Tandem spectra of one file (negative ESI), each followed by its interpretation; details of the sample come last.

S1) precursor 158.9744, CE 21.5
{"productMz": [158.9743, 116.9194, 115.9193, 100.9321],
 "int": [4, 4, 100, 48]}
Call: Likely inorganic or metal-containing ion. RT = 2301 s

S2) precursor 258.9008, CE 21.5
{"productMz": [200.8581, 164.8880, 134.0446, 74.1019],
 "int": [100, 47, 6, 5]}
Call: Likely inorganic or metal-containing ion. RT = 2300 s

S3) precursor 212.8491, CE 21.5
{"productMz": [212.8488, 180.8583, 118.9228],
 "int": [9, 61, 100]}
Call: Likely inorganic or metal-containing ion. The spectrum may be mixed. RT = 2299 s

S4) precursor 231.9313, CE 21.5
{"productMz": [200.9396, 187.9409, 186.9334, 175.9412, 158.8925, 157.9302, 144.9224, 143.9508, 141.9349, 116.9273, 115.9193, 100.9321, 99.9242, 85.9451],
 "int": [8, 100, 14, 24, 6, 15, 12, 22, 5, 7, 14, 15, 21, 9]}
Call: Likely inorganic or metal-containing ion. RT = 2298 s

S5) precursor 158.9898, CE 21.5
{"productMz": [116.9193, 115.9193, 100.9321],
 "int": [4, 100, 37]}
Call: Likely inorganic or metal-containing ion. The spectrum may be mixed. RT = 2297 s

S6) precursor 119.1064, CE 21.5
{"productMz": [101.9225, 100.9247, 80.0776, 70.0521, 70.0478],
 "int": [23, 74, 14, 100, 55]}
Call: Likely inorganic or metal-containing ion. A better scan would help confirm this. The spectrum may be mixed. RT = 2300 s

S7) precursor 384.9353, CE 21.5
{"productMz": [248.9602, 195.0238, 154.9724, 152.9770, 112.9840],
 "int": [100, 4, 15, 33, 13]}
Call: Likely inorganic or metal-containing ion. RT = 2297 s

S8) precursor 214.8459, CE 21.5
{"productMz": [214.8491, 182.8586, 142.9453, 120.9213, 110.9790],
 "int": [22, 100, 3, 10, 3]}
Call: Likely inorganic or metal-containing ion. A better scan would help confirm this. The spectrum may be mixed. RT = 2300 s

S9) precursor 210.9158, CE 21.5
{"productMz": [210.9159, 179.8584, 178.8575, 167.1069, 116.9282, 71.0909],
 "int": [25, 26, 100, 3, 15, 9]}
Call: Likely inorganic or metal-containing ion. The spectrum may be mixed. RT = 2297 s

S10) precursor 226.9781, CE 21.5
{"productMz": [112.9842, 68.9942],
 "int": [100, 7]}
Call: Likely inorganic or metal-containing ion. A better scan would help confirm this. RT = 2301 s

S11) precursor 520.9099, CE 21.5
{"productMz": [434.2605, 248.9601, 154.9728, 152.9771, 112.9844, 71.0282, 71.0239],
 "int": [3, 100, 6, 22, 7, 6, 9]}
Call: Likely inorganic or metal-containing ion. RT = 2298 s

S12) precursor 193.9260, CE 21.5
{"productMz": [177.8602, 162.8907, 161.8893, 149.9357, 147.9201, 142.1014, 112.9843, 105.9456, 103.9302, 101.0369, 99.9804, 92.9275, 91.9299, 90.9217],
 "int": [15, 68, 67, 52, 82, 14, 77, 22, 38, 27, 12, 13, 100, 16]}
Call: Likely inorganic or metal-containing ion. The spectrum may be mixed. RT = 2300 s

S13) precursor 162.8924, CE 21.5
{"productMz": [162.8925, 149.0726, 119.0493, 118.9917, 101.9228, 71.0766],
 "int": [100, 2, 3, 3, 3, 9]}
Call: Likely inorganic or metal-containing ion. A better scan would help confirm this. RT = 2298 s

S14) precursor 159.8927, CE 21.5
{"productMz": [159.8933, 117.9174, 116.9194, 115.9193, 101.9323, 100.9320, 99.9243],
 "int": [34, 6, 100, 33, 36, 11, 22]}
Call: Likely inorganic or metal-containing ion. The spectrum may be mixed. RT = 2298 s

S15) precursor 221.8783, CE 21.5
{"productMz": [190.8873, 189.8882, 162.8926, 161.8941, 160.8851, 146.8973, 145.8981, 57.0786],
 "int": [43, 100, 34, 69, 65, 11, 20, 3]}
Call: Likely inorganic or metal-containing ion. RT = 2301 s

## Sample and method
Organism: Solanum lycopersicum
MS platform: Thermo Q Exactive Plus Orbitrap
Sample metadata: method: C30 reversed phase, negative mode; strain: Moneymaker; material: roots; extract: isopropanol/chloroform/methanol lipid extraction; treatment: control (no waterlogging); chromatography: Reversed phase; Thermo Accucore C30 (150 x 2.1mm,2.6um)
Study: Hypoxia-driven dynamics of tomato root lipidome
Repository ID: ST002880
